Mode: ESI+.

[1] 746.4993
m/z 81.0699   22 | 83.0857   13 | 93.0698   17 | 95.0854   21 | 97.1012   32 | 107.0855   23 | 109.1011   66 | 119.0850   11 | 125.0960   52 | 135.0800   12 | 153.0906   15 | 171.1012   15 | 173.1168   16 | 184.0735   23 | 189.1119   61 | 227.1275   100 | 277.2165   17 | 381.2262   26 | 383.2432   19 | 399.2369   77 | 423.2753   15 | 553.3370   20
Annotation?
Ion C39H72NO12+, likely [M+NH4]+ of C39H68O12; structure open. (p = 0.81). Elutes at 5.9 min.
Fragment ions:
81.0699 C6H9+
83.0857 C6H11+
93.0698 C7H9+
95.0854 C7H11+
97.1012 C7H13+
107.0855 C8H11+
109.1011 C8H13+
119.0850 C9H11+
153.0906 C9H13O2+
171.1012 C9H15O3+
173.1168 C9H17O3+
184.0735 C9H12O4+•
189.1119 C9H17O4+
227.1275 C12H19O4+
277.2165 C18H29O2+
381.2262 C21H33O6+
383.2432 C21H35O6+
399.2369 C21H35O7+
423.2753 C24H39O6+

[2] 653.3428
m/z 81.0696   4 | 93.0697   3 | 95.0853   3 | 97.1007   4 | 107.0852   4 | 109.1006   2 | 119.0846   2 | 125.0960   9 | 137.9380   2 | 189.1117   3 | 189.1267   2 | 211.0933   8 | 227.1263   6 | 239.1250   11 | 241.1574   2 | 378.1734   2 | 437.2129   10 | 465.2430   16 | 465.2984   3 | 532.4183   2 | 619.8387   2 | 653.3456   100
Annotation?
By mass alone: 119.0846 C9H11+, 109.1006 C8H13+, 107.0852 C8H11+, 97.1007 C7H13+, 95.0853 C7H11+, 93.0697 C7H9+, 81.0696 C6H9+. No confident formula. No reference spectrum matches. Elutes at 6.0 min.

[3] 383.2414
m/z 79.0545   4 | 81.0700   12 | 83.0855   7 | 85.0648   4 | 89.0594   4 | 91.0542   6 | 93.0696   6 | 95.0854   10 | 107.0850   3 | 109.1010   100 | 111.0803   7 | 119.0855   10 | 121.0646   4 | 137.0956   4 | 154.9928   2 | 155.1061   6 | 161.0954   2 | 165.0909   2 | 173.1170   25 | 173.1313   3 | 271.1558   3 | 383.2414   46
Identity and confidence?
Tentative composition C21H35O6+. A better scan would help confirm this. (p = 0.71). Elutes at 6.0 min.
Fragment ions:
79.0545 C6H7+
81.0700 C6H9+
83.0855 C6H11+
91.0542 C7H7+
93.0696 C7H9+
95.0854 C7H11+
109.1010 C8H13+
111.0803 C7H11O+
119.0855 C9H11+
137.0956 C9H13O+
155.1061 C9H15O2+
173.1170 C9H17O3+
383.2414 precursor

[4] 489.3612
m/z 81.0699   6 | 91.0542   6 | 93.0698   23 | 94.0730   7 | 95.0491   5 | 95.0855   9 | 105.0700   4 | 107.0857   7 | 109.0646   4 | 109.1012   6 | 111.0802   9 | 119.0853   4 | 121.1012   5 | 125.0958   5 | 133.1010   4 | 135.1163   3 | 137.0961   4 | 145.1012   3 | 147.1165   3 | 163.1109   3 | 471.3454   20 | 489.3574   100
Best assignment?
By mass alone: 147.1165 C11H15+, 145.1012 C11H13+, 137.0961 C9H13O+, 135.1163 C10H15+, 133.1010 C10H13+, 119.0853 C9H11+, 111.0802 C7H11O+, 109.1012 C8H13+, 109.0646 C7H9O+, 107.0857 C8H11+, 105.0700 C8H9+, 95.0855 C7H11+, 95.0491 C6H7O+, 93.0698 C7H9+, 91.0542 C7H7+, 81.0699 C6H9+. No confident formula. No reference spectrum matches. Elutes at 5.8 min.

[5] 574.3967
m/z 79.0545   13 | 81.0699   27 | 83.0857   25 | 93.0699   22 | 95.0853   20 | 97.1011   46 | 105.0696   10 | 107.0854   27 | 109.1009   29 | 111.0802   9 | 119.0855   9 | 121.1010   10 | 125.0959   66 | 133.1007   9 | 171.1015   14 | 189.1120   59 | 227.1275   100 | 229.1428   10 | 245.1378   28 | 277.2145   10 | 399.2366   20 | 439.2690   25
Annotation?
By mass alone: 171.1015 C9H15O3+, 133.1007 C10H13+, 119.0855 C9H11+, 109.1009 C8H13+, 107.0854 C8H11+, 105.0696 C8H9+, 97.1011 C7H13+, 95.0853 C7H11+, 93.0699 C7H9+, 83.0857 C6H11+, 81.0699 C6H9+, 79.0545 C6H7+. Ranked ion formulas (unconfirmed): C30H56NO9+, score 0.12. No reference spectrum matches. Elutes at 5.8 min.

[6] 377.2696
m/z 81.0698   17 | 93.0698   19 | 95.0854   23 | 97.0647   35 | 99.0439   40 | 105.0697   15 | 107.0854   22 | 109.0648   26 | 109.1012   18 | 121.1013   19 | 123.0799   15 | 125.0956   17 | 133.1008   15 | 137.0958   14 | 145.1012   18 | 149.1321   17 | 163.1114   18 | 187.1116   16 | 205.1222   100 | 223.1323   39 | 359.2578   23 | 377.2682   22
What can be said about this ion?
Tentative composition C23H37O4+. A better scan would help confirm this. (p = 0.53). Elutes at 5.8 min.
Fragment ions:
81.0698 C6H9+
93.0698 C7H9+
95.0854 C7H11+
97.0647 C6H9O+
99.0439 C5H7O2+
105.0697 C8H9+
107.0854 C8H11+
109.0648 C7H9O+
109.1012 C8H13+
133.1008 C10H13+
137.0958 C9H13O+
145.1012 C11H13+
149.1321 C11H17+
163.1114 C11H15O+
187.1116 C13H15O+
205.1222 C13H17O2+
223.1323 C13H19O3+
359.2578 C23H35O3+
377.2682 precursor

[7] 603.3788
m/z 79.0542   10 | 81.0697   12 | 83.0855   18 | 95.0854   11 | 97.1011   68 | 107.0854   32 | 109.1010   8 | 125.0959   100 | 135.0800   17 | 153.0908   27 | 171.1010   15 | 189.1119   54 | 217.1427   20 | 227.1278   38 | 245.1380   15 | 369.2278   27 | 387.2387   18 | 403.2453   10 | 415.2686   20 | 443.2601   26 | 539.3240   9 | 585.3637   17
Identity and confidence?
By mass alone: 109.1010 C8H13+, 107.0854 C8H11+, 97.1011 C7H13+, 95.0854 C7H11+, 83.0855 C6H11+, 81.0697 C6H9+, 79.0542 C6H7+. No confident formula. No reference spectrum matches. Elutes at 5.9 min.

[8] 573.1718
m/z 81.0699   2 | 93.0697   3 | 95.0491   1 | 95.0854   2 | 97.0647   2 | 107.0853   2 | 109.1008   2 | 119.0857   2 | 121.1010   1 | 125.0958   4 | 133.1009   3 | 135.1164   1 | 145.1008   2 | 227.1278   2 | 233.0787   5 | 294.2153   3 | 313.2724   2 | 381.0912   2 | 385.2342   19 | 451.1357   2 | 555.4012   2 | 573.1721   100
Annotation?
Tentative composition C30H30NaO10+. This ion alone may not settle the call. Elutes at 6.0 min.

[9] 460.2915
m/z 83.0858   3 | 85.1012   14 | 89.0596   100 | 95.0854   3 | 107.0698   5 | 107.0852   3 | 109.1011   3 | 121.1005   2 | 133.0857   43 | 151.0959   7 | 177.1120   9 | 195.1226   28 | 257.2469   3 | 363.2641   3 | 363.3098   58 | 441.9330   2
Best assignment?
Tentatively CCCCCCCCCCCCOCCOCCOCCOCCOS(=O)(=O)O or a related isomer (C20H42O8S, [M+NH4]+). A better scan would help confirm this. (p = 0.62). Elutes at 6.0 min.
Fragment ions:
85.1012 C6H13+
89.0596 C4H9O2+
107.0698 C4H11O3+
133.0857 C6H13O3+
151.0959 C6H15O4+
177.1120 C8H17O4+
195.1226 C8H19O5+
363.3098 C20H43O5+
Candidates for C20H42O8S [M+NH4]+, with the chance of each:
CCCCCCCCCCCCOCCOCCOCCOCCOS(=O)(=O)O 62%
not listed 38%

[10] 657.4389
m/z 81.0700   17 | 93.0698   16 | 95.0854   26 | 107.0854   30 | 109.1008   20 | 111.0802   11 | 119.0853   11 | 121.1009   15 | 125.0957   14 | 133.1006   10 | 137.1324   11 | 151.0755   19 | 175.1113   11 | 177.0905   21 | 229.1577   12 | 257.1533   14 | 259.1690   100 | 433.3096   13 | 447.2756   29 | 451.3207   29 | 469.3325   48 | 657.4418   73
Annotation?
By mass alone: 137.1324 C10H17+, 133.1006 C10H13+, 119.0853 C9H11+, 109.1008 C8H13+, 107.0854 C8H11+, 95.0854 C7H11+, 93.0698 C7H9+, 81.0700 C6H9+. Ranked ion formulas (unconfirmed): C38H62N2O5P+, score 0.23. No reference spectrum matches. Elutes at 5.7 min.

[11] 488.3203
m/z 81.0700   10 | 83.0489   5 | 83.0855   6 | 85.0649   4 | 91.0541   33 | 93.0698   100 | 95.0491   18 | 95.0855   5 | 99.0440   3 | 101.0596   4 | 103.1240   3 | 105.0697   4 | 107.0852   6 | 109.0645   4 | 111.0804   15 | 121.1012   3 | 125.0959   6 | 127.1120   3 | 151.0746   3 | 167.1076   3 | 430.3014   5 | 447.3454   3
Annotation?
Ranked ion formulas (unconfirmed): C25H46NO8+, score 0.66. If C25H46NO8+: fragments: 111.0804 C7H11O+, 107.0852 C8H11+, 105.0697 C8H9+, 101.0596 C5H9O2+, 95.0855 C7H11+, 95.0491 C6H7O+, 93.0698 C7H9+, 91.0541 C7H7+, 85.0649 C5H9O+, 83.0855 C6H11+, 83.0489 C5H7O+, 81.0700 C6H9+. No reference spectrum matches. Elutes at 5.7 min.

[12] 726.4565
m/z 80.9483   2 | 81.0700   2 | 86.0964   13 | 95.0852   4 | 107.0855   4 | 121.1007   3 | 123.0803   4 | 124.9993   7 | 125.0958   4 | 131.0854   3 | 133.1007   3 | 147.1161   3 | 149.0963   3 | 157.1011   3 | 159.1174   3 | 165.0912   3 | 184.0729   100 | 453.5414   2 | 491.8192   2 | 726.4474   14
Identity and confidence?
By mass alone: 86.0964 C5H12N+. Ranked ion formulas (unconfirmed): C42H64NO9+, score 0.35. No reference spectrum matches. Elutes at 6.0 min.

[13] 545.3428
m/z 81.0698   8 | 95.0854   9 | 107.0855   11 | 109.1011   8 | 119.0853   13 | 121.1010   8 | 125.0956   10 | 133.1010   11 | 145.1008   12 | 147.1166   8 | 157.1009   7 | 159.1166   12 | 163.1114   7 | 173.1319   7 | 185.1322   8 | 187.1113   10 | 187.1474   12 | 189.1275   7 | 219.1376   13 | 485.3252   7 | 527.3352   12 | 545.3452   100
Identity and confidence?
Ion C30H50NaO7+, likely [M+Na]+ of C30H50O7; structure open. (p = 0.79). Elutes at 5.8 min.
Fragment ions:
81.0698 C6H9+
95.0854 C7H11+
107.0855 C8H11+
109.1011 C8H13+
119.0853 C9H11+
133.1010 C10H13+
145.1008 C11H13+
147.1166 C11H15+
157.1009 C12H13+
159.1166 C12H15+
163.1114 C11H15O+
173.1319 C13H17+
185.1322 C14H17+
187.1113 C13H15O+
187.1474 C14H19+
189.1275 C13H17O+
219.1376 C14H19O2+
527.3352 C30H48NaO6+
545.3452 precursor

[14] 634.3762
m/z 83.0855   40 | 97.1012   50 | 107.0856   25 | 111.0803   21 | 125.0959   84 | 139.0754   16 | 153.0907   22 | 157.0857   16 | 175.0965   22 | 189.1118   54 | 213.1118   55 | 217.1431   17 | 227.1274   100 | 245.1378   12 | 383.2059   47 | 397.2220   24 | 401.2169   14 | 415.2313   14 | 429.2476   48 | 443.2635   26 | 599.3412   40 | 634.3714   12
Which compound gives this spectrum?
Ion C31H56NO12+, likely [M+NH4]+ of C31H52O12; structure open. (p = 0.88). Elutes at 5.8 min.
Fragment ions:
83.0855 C6H11+
97.1012 C7H13+
107.0856 C8H11+
111.0803 C7H11O+
139.0754 C8H11O2+
153.0907 C9H13O2+
157.0857 C8H13O3+
175.0965 C8H15O4+
189.1118 C9H17O4+
213.1118 C11H17O4+
217.1431 C11H21O4+
227.1274 C12H19O4+
245.1378 C12H21O5+
383.2059 C20H31O7+
397.2220 C21H33O7+
401.2169 C20H33O8+
415.2313 C21H35O8+
429.2476 C22H37O8+
443.2635 C23H39O8+
599.3412 C31H51O11+
634.3714 precursor

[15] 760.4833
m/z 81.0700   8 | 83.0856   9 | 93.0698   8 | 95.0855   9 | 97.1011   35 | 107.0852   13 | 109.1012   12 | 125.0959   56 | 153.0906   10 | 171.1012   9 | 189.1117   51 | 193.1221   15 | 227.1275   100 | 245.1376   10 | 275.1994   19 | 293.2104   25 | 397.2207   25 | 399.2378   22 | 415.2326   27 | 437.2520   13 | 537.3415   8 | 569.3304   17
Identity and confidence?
Ion C39H70NO13+, likely [M+NH4]+ of C39H66O13; structure open. (p = 0.87). Elutes at 5.8 min.
Fragment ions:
81.0700 C6H9+
83.0856 C6H11+
93.0698 C7H9+
95.0855 C7H11+
97.1011 C7H13+
107.0852 C8H11+
109.1012 C8H13+
153.0906 C9H13O2+
171.1012 C9H15O3+
189.1117 C9H17O4+
193.1221 C12H17O2+
227.1275 C12H19O4+
245.1376 C12H21O5+
275.1994 C18H27O2+
293.2104 C18H29O3+
397.2207 C21H33O7+
399.2378 C21H35O7+
415.2326 C21H35O8+
437.2520 C24H37O7+
537.3415 C30H49O8+
569.3304 C30H49O10+

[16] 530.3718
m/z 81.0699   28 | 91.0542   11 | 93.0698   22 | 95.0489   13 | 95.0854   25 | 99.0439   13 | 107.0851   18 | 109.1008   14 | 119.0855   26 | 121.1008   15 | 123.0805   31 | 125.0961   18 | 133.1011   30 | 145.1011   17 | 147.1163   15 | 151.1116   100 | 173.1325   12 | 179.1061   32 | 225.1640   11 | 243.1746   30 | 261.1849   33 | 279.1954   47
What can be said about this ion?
By mass alone: 173.1325 C13H17+, 151.1116 C10H15O+, 147.1163 C11H15+, 145.1011 C11H13+, 133.1011 C10H13+, 119.0855 C9H11+, 109.1008 C8H13+, 107.0851 C8H11+, 99.0439 C5H7O2+, 95.0854 C7H11+, 93.0698 C7H9+, 91.0542 C7H7+, 81.0699 C6H9+. No confident formula. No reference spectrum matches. Elutes at 5.8 min.

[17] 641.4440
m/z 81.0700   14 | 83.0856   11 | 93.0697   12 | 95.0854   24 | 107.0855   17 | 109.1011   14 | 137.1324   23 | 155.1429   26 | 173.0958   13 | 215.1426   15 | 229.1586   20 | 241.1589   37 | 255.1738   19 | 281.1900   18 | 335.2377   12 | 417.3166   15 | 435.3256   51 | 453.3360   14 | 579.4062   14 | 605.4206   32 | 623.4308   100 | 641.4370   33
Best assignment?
Tentative composition C39H61O7+. This ion alone may not settle the call. (p = 0.75). Elutes at 5.9 min.
Fragment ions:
81.0700 C6H9+
83.0856 C6H11+
93.0697 C7H9+
95.0854 C7H11+
107.0855 C8H11+
109.1011 C8H13+
137.1324 C10H17+
155.1429 C10H19O+
173.0958 C12H13O+
215.1426 C15H19O+
229.1586 C16H21O+
241.1589 C17H21O+
255.1738 C18H23O+
281.1900 C20H25O+
335.2377 C24H31O+
417.3166 C30H41O+
435.3256 C30H43O2+
453.3360 C30H45O3+
579.4062 C37H55O5+
605.4206 C39H57O5+
623.4308 C39H59O6+
641.4370 precursor

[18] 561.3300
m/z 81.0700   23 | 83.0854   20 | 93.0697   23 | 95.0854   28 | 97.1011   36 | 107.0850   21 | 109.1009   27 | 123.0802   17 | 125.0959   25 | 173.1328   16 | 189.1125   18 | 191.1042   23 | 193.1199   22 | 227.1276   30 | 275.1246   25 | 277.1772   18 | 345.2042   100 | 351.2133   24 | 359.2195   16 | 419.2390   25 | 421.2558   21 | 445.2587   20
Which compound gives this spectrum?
By mass alone: 173.1328 C13H17+, 109.1009 C8H13+, 107.0850 C8H11+, 97.1011 C7H13+, 95.0854 C7H11+, 93.0697 C7H9+, 83.0854 C6H11+, 81.0700 C6H9+. No confident formula. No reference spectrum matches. Elutes at 5.9 min.

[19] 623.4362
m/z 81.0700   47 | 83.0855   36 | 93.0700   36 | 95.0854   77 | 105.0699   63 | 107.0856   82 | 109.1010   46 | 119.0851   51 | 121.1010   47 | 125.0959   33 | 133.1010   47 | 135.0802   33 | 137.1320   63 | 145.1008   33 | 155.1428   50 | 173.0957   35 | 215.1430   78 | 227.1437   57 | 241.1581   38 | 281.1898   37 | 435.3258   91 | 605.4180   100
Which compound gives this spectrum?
By mass alone: 145.1008 C11H13+, 137.1320 C10H17+, 133.1010 C10H13+, 119.0851 C9H11+, 109.1010 C8H13+, 107.0856 C8H11+, 105.0699 C8H9+, 95.0854 C7H11+, 93.0700 C7H9+, 83.0855 C6H11+, 81.0700 C6H9+. No confident formula. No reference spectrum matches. Elutes at 5.9 min.

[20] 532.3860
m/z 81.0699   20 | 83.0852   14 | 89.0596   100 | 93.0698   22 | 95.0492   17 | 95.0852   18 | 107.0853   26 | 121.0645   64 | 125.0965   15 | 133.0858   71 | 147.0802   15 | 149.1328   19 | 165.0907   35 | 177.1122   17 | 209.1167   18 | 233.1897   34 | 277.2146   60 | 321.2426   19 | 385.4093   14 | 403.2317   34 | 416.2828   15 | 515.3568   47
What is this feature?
[M+NH4]+ of C28H50O8; best candidate, uncertain: CC(C)(C)CC(C)(C)c1ccc(OCCOCCOCCOCCOCCOCCOCCO)cc1. (p = 0.68). Elutes at 6.0 min.
Fragment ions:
81.0699 C6H9+
83.0852 C6H11+
93.0698 C7H9+
95.0492 C6H7O+
95.0852 C7H11+
107.0853 C8H11+
121.0645 C8H9O+
147.0802 C10H11O+
149.1328 C11H17+
165.0907 C10H13O2+
209.1167 C12H17O3+
233.1897 C16H25O+
277.2146 C18H29O2+
403.2317 C20H35O8+
515.3568 C28H51O8+
Candidates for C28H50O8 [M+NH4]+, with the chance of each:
CC(C)(C)CC(C)(C)c1ccc(OCCOCCOCCOCCOCCOCCOCCO)cc1 68%
not listed 32%

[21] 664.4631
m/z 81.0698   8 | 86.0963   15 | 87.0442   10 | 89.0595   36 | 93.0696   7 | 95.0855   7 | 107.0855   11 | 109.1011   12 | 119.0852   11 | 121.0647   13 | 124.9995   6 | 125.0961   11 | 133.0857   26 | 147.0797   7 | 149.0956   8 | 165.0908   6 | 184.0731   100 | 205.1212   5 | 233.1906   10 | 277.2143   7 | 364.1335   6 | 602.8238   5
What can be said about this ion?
By mass alone: 133.0857 C6H13O3+, 121.0647 C8H9O+, 119.0852 C9H11+, 109.1011 C8H13+, 107.0855 C8H11+, 95.0855 C7H11+, 93.0696 C7H9+, 89.0595 C4H9O2+, 87.0442 C4H7O2+, 86.0963 C5H12N+, 81.0698 C6H9+. No confident formula. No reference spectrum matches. Elutes at 6.0 min.

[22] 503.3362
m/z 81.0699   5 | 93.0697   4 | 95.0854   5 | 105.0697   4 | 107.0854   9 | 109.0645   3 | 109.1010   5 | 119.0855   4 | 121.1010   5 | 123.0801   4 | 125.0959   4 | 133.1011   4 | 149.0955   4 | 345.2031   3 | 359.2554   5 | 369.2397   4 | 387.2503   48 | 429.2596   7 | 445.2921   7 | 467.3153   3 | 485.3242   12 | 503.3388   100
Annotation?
Composition C30H47O6+; not identified further. A better scan would help confirm this. Elutes at 5.8 min.

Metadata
Species named by the depositors: Homo sapiens
Instrument: Q Exactive
This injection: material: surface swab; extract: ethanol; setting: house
Title: Homechem LCMS data
Tags: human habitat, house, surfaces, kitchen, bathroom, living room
